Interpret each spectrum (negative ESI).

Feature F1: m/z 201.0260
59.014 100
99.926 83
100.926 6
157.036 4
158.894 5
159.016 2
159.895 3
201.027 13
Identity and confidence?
Likely inorganic or metal-containing ion. A better scan would help confirm this. (p = 0.78). Retention time: 5.4 min. Collision energy 40.

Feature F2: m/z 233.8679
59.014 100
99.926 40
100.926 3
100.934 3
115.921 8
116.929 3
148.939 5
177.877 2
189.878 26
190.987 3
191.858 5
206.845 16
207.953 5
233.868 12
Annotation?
Likely inorganic or metal-containing ion. (p = 0.80). Retention time: 5.4 min. Collision energy 40.

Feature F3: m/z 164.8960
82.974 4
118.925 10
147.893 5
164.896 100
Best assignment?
Likely inorganic or metal-containing ion. A better scan would help confirm this. (p = 0.78). Retention time: 5.4 min. Collision energy 40.

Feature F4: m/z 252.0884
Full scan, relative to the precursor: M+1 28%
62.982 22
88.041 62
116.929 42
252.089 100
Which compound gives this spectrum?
Ion formula probably C12H14NO5-. Retention time: 5.4 min. Collision energy 40.

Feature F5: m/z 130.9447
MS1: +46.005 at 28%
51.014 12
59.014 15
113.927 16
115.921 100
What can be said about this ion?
Likely inorganic or metal-containing ion. (p = 0.80). Retention time: 5.5 min. Collision energy 40.

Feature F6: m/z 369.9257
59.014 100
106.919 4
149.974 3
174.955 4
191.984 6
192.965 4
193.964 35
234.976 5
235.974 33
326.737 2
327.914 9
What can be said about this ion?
Likely inorganic or metal-containing ion. (p = 0.80). Retention time: 5.5 min. Collision energy 40.

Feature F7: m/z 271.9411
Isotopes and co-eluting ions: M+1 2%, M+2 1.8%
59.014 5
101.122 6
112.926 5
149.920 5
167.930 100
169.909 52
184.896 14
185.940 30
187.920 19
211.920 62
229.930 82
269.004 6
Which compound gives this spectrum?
Likely inorganic or metal-containing ion. (p = 0.80). Retention time: 5.5 min. Collision energy 40.

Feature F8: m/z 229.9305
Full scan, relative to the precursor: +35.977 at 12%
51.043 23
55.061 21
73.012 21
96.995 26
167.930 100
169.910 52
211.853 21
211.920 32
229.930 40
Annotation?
Likely inorganic or metal-containing ion. A better scan would help confirm this. (p = 0.78). Retention time: 5.6 min. Collision energy 40.

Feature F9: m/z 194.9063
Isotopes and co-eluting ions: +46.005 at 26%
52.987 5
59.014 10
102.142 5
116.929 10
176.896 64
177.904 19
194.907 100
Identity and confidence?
Likely inorganic or metal-containing ion. (p = 0.80). Retention time: 5.6 min. Collision energy 40.

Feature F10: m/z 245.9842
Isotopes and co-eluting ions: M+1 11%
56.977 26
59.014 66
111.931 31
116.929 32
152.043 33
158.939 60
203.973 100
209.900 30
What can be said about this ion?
Likely inorganic or metal-containing ion. (p = 0.80). Retention time: 5.7 min. Collision energy 40.

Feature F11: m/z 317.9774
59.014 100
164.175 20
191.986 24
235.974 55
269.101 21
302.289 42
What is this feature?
Probably not a sample metabolite as such: salt cluster ion, C6H11NO8PNaK-. A better scan would help confirm this. (p = 0.83). Retention time: 5.7 min. Collision energy 40.

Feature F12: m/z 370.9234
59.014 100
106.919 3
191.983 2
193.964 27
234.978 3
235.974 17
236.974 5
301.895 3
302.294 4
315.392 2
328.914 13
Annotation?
Likely inorganic or metal-containing ion. (p = 0.80). Retention time: 5.7 min. Collision energy 40.

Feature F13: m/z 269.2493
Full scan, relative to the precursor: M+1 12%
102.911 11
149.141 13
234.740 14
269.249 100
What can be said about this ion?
The ion is C17H33O2-. Retention time: 5.7 min. Collision energy 40.

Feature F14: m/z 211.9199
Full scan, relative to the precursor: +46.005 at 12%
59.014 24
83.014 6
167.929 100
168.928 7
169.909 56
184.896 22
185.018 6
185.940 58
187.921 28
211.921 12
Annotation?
Likely inorganic or metal-containing ion. (p = 0.80). Retention time: 5.7 min. Collision energy 40.

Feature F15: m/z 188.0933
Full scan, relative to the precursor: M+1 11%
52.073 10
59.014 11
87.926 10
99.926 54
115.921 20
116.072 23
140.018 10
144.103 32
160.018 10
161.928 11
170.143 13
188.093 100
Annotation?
Ion C8H14NO4-, likely [M-H]- of C8H15NO4; structure open. Retention time: 5.8 min. Collision energy 40.

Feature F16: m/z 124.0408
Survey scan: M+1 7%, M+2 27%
50.614 22
66.035 54 C4H4N- loss of C2H2O2
75.787 25
88.153 22
94.030 97 C5H4NO- loss of CH2O
124.041 100 C6H6NO2- precursor
Best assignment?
Ion C6H6NO2-, likely [M-H]- of C6H7NO2; structure open. Class: Organooxygen compounds. (p = 0.99). Retention time: 5.8 min. Collision energy 40.
Possible structures for C6H7NO2 [M-H]- (probability): 5-(hydroxymethyl)-1H-pyrrole-2-carbaldehyde, O=Cc1ccc(CO)[nH]1 33% | 4-(hydroxymethyl)-1H-pyrrole-2-carbaldehyde, O=Cc1cc(CO)c[nH]1 11% | 3-(hydroxymethyl)-1H-pyrrole-2-carbaldehyde, O=Cc1[nH]ccc1CO 3% | not listed 53%

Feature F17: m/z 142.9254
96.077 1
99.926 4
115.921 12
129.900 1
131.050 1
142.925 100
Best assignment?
Ion formula probably C3BrN2-. A better scan would help confirm this. Retention time: 5.8 min. Collision energy 40.

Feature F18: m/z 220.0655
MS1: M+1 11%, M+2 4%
58.903 11
128.072 19 C6H10NO2- loss of C2H4O2S
172.062 38 C7H10NO4- loss of CH4S
220.065 100 C8H14NO4S- precursor
What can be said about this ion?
Ion C8H14NO4S-, likely [M-H]- of C8H15NO4S; structure open. Class: Carboxylic acids and derivatives. (p = 0.73). Retention time: 5.8 min. Collision energy 40.
Possible structures for C8H15NO4S [M-H]- (probability): CSC(C)(C)C(NC(=O)CO)C(=O)O (in silico) 9% | 2-[(2-methoxyacetyl)amino]-4-methylsulfanylbutanoic acid, COCC(=O)NC(CCSC)C(=O)O 7% | 2-(1-carboxyethylamino)-4-methylsulfanylbutanoic acid, CSCCC(NC(C)C(=O)O)C(=O)O 5% | not listed 79%

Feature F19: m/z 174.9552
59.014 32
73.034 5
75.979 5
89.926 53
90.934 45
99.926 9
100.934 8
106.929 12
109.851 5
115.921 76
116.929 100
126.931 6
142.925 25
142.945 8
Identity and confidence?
Likely inorganic or metal-containing ion. (p = 0.80) The spectrum may be mixed. Retention time: 5.8 min. Collision energy 40.

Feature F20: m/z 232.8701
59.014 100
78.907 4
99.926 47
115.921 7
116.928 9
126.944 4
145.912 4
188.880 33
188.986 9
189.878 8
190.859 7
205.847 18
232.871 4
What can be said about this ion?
Likely inorganic or metal-containing ion. (p = 0.80) The spectrum may be mixed. Retention time: 5.9 min. Collision energy 40.

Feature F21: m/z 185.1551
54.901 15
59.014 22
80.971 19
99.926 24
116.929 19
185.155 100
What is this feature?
Ion C11H21O2-, likely [M-H]- of C11H22O2; structure open. The spectrum may be mixed. Retention time: 5.9 min. Collision energy 40.

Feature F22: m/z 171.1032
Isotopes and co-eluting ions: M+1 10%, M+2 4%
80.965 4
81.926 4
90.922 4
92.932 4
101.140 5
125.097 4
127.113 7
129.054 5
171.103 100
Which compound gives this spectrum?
The ion is C9H15O3-. Retention time: 6.0 min. Collision energy 40.

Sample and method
Species: Mus musculus
Mass spectrometer: Thermo Q Exactive HF hybrid Orbitrap
Study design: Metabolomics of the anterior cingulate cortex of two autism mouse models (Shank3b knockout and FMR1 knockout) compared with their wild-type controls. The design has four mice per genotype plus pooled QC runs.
Run details: material: anterior cingulate cortex; genotype: Shank3b knockout; chromatography: Reversed phase; Thermo Hypersil GOLD aQ (100 x 2.1mm,1.9um); sample source: Anterior Cingulate Cortex; treatment: KO
Project: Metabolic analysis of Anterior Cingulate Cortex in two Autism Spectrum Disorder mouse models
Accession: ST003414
